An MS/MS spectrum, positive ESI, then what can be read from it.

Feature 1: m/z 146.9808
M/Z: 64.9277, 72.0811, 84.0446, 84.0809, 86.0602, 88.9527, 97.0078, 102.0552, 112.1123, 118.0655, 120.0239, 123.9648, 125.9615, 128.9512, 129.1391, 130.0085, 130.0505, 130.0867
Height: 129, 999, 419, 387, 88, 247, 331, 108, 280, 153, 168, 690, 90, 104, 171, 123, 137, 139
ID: Reads as inorganic or metal-containing ion. A better scan would help confirm this. Estimated probability 0.72. tR 495 s.

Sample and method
Sample origin: Mus musculus
MS platform: Q-Exactive
Material: feces
Study: assorted dataset
